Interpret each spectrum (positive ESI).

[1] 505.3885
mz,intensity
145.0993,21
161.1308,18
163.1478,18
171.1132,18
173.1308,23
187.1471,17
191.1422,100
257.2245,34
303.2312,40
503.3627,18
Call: Ion formula C31H53O5+; adduct and structure open. tR 5.6 min.

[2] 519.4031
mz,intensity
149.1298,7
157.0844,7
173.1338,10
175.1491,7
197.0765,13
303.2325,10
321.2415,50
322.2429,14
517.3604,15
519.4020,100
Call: Tentative composition C32H55O5+. tR 5.6 min.

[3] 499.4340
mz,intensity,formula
147.1148,30,
149.1307,28,
161.1316,44,
163.1482,100,
164.1513,19,
175.1469,35,C13H19+
181.1583,69,C12H21O+
199.1694,19,C12H23O2+
245.2260,51,C18H29+
263.2381,52,
Call: Tentative composition C30H59O5+. This scan alone may not settle the call. tR 5.6 min.
Possible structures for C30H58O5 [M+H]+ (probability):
15-(15-hydroxypentadecanoyloxy)pentadecanoic acid, O=C(O)CCCCCCCCCCCCCCOC(=O)CCCCCCCCCCCCCCO: 0.22
other: 0.78

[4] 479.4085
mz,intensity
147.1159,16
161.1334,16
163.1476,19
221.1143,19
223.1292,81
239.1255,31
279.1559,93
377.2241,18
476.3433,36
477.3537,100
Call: Tentative composition C30H55O4+. This scan alone may not settle the call. Much of the strong signal is not assigned to this ion. tR 5.7 min.

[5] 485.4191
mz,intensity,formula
149.1315,100,
150.1354,16,
167.1426,62,C11H19O+
168.1472,11,
177.1627,7,C13H21+
185.1528,21,C11H21O2+
247.2436,10,
265.2510,33,C18H33O+
266.2559,6,
483.3458,10,
Call: C29H57O5+; most likely C29H56O5 as [M+H]+. No structure assigned. Class: Fatty Acyls. tR 5.7 min.

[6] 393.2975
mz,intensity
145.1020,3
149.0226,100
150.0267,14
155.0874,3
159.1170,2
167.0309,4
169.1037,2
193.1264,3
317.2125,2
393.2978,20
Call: C22H42NaO4+; most likely C22H42O4 as [M+Na]+. No structure assigned. tR 5.7 min.

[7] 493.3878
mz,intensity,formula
145.1002,72,
147.1162,49,
149.0963,28,C10H13O+
161.1296,22,
163.1118,56,C11H15O+
165.1270,55,C11H17O+
171.1156,38,C13H15+
189.1264,100,C13H17O+
207.1384,87,C13H19O2+
491.3382,30,
Call: Tentative composition C30H53O5+. tR 5.7 min.

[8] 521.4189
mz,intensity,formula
147.1159,14,
161.1312,14,
175.1474,46,C13H19+
185.1310,27,
193.1584,14,C13H21O+
203.1423,33,C14H19O+
205.1586,100,C14H21O+
206.1610,15,
221.1529,23,C14H21O2+
303.2301,12,C20H31O2+
Call: Tentative composition C32H57O5+. tR 5.7 min.

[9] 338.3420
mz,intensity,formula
149.1317,53,
153.1263,20,C10H17O+
156.1378,19,C9H18NO+
163.1479,25,
177.1629,16,C13H21+
191.1809,11,
296.3324,17,
303.3036,26,C22H39+
321.3159,31,C22H41O+
338.3419,100,C22H44NO+ (precursor)
Call: Tentatively the lipid FA 22:1 amide (C22H43NO, [M+H]+). tR 5.7 min.

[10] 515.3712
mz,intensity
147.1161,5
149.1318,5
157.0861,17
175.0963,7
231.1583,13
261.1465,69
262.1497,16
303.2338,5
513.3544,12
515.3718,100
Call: By mass alone: 157.0861 C8H13O3+. tR 5.8 min.

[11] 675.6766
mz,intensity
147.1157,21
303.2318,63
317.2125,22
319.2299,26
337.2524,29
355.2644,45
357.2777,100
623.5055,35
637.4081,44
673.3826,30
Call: Ion formula C44H87N2O2+; adduct and structure open. This scan alone may not settle the call. tR 5.8 min.

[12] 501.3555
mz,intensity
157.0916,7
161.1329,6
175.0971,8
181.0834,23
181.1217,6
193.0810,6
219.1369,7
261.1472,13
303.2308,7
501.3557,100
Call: Unknown. tR 5.8 min.

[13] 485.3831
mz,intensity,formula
147.1158,9,
149.1311,12,
157.0859,100,C8H13O3+
158.0895,10,
175.0958,74,C8H15O4+
176.0990,8,
231.1630,11,
233.2265,8,C17H29+
251.2393,13,
303.2365,10,
Call: Tentative composition C28H53O6+. tR 5.8 min.

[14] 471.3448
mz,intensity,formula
149.0959,3,C10H13O+
209.0768,2,
259.2055,3,C18H27O+
277.2135,2,C16H30NaO2+
301.2148,6,C20H29O2+
319.2281,6,
320.2303,3,
329.2448,10,C20H34NaO2+
469.3854,7,
471.3458,100,C28H48NaO4+ (precursor)
Call: Tentative composition C28H48NaO4+. tR 5.8 min.
Possible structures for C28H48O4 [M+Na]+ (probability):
Typhasterol, CC(C)C(C)C(O)C(O)C(C)C1CCC2C3CC(=O)C4CC(O)CCC4(C)C3CCC12C: 0.25
6-Deoxodolichosterone, C=C(C(C)C)C(O)C(O)C(C)C1CCC2C3CCC4CC(O)C(O)CC4(C)C3CCC12C: 0.04
other: 0.71

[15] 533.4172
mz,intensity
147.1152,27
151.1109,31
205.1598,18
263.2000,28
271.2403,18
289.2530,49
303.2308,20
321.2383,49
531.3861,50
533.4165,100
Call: Unknown. tR 5.9 min.

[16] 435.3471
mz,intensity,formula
161.1317,18,
203.1423,17,C14H19O+
259.2063,19,C18H27O+
273.2211,20,C19H29O+
277.2119,15,
291.2297,19,
301.2148,57,
302.2213,17,
319.2262,100,C20H31O3+
320.2313,17,
Call: Tentative composition C27H47O4+. tR 6.0 min.

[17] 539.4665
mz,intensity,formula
149.1317,33,
163.1464,35,
205.1938,39,C15H25+
223.2056,31,C15H27O+
245.2258,46,C18H29+
263.2372,85,C18H31O+
485.4340,100,C33H57O2+
486.4385,32,
503.4451,93,C33H59O3+
504.4488,32,
Call: Tentative composition C33H63O5+. This scan alone may not settle the call. tR 6.0 min.

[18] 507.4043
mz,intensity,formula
147.1157,20,
175.1474,100,C13H19+
176.1515,22,
185.1319,44,C14H17+
193.1590,14,C13H21O+
203.1426,66,C14H19O+
204.1434,12,
221.1518,28,
505.3812,15,
507.4004,14,C31H55O5+ (precursor)
Call: Tentative composition C31H55O5+. tR 6.0 min.

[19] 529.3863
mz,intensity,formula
181.0829,2,C8H14NaO3+
191.1417,1,
238.1806,6,
261.1459,49,C14H22NaO3+
262.1488,7,
303.2333,3,
487.3395,4,C28H48NaO5+
488.3394,2,
527.3746,2,
529.3866,100,C31H54NaO5+ (precursor)
Call: Tentative composition C31H54NaO5+. Another ion of the same compound would help confirm this. tR 6.0 min.

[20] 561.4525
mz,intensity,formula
145.1012,12,
151.1123,10,
187.1477,12,C14H19+
191.1422,28,C13H19O+
205.1584,100,C14H21O+
206.1612,19,
257.2256,11,C19H29+
285.2203,14,C20H29O+
303.2320,32,C20H31O2+
543.4432,12,
Call: Tentative composition C35H61O5+. tR 6.0 min.

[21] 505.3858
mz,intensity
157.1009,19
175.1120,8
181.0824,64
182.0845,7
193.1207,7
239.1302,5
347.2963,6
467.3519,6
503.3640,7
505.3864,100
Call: By mass alone: 157.1009 C12H13+. tR 6.2 min.

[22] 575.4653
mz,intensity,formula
145.1002,6,
147.1155,5,
161.1315,4,
171.1166,6,C13H15+
187.1472,11,C14H19+
189.1271,6,C13H17O+
205.1585,100,C14H21O+
206.1620,14,
303.2303,15,C20H31O2+
459.3853,5,
Call: C34H64NaO5+; most likely C34H64O5 as [M+Na]+. No structure assigned. Another ion of the same compound would help confirm this. tR 6.2 min.

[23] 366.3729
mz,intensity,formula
156.1367,9,
159.1158,3,
184.1685,6,C11H22NO+
198.1848,8,C12H24NO+
209.0797,3,
212.1999,6,C13H26NO+
240.2312,5,C15H30NO+
284.2949,81,C18H38NO+
285.2978,19,
366.3722,100,C24H48NO+ (precursor)
Call: C24H48NO+; most likely C24H47NO as [M+H]+. No structure assigned. tR 6.2 min.

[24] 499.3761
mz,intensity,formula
159.1045,2,
163.1483,3,
175.1478,2,C13H19+
193.1242,2,
201.1651,2,
211.1306,3,C10H20NaO3+
329.2457,5,
330.2471,4,
497.3774,2,
499.3759,100,C30H52NaO4+ (precursor)
Call: Tentative composition C30H52NaO4+. tR 6.3 min.

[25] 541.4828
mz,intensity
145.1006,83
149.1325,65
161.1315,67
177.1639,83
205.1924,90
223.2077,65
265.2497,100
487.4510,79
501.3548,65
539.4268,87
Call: Tentative composition C33H65O5+. Much of the strong signal is not assigned to this ion. tR 6.3 min.

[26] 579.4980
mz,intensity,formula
147.1159,36,
149.1313,34,
151.1117,30,
161.1322,43,
163.1477,35,
165.1272,29,C11H17O+
175.1472,38,C13H19+
179.1427,30,C12H19O+
245.2263,100,C18H29+
263.2359,92,C18H31O+
Call: Tentatively CCCCCCC(O)CC=CCCCCCCCC(=O)OC(CC=CCCCCCCCC(=O)O)CCCCCC or a related isomer (C36H66O5, [M+H]+). Class: Fatty Acyls. tR 6.3 min.
Possible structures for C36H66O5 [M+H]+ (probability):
CCCCCCC(O)CC=CCCCCCCCC(=O)OC(CC=CCCCCCCCC(=O)O)CCCCCC: 0.10
CCCCCCC(CC=CCCCCCCCC(=O)O)OC(CC=CCCCCCCCC(=O)O)CCCCCC: 0.07
CCCCCC=CCC(CCCCCCCCC(=O)O)OC(CC=CCCCCC)CCCCCCCCC(=O)O: 0.05
10-[(Z)-10-hydroxyoctadec-12-enoyl]oxyoctadec-12-enoic acid, CCCCCC=CCC(O)CCCCCCCCC(=O)OC(CC=CCCCCC)CCCCCCCCC(=O)O: 0.04
CCCCCC=CCCC(CCCCCCCC(=O)O)OC(CCC=CCCCCC)CCCCCCCC(=O)O: 0.03
other: 0.71

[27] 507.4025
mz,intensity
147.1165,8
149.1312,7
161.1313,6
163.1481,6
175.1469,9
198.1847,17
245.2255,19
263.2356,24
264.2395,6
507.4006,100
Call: No confident match or formula. tR 6.3 min.

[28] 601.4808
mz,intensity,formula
151.1111,9,
161.1322,8,
187.1490,8,
205.1579,100,C14H21O+
206.1602,17,
263.2393,7,
303.2315,19,C20H31O2+
321.2382,11,
599.4270,8,
601.4761,21,C38H65O5+ (precursor)
Call: Tentative composition C38H65O5+. This scan alone may not settle the call. tR 6.4 min.

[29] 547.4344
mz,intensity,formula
145.1003,7,
147.1155,5,
159.1165,6,C12H15+
161.1312,6,
177.1267,6,C12H17O+
187.1479,7,C14H19+
205.1580,100,C14H21O+
206.1611,18,
303.2295,15,
545.4058,14,
Call: Tentative composition C34H59O5+. tR 6.4 min.

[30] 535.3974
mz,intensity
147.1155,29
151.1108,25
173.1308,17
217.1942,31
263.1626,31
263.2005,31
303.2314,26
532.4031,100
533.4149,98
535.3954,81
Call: Tentative composition C30H56NaO6+. This scan alone may not settle the call. tR 6.4 min.

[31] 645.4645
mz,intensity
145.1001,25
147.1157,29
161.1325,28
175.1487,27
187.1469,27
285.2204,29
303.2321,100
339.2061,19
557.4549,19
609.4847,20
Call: Not annotated. tR 6.4 min.

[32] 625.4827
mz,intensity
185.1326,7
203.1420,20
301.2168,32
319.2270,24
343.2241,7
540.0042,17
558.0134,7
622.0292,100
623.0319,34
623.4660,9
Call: Tentative composition C40H65O5+. Much of the strong signal is not assigned to this ion. tR 6.5 min.

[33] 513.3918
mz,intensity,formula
153.1266,9,C10H17O+
157.1223,48,C9H17O2+
158.1270,3,
213.1823,5,
221.1541,4,C14H21O2+
265.2552,4,
283.2848,3,
329.2467,7,C22H33O2+
330.2449,5,
513.3915,100,C31H54NaO4+ (precursor)
Call: Tentatively 3-[(8Z,11Z,14Z)-icosa-8,11,14-trienoyl]oxyundecanoic acid, CCCCCC=CCC=CCC=CCCCCCCC(=O)OC(CCCCCCCC)CC(=O)O or a related isomer (C31H54O4, [M+Na]+). Class: Fatty Acyls. Another ion of the same compound would help confirm this. tR 6.5 min.

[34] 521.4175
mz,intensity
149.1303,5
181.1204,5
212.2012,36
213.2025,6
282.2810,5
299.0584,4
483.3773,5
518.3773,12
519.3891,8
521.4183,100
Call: Tentative composition C30H58NaO5+. Another ion of the same compound would help confirm this. tR 6.6 min.

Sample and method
MS platform: maXis
Method: LC-MS/MS, maXis Q-ToF, positive mode
Material: synthetic acyl ester mixture with fatty acid C20:3
Run type: standard
Data set: Synthetic mixtures of acyl esters
Repository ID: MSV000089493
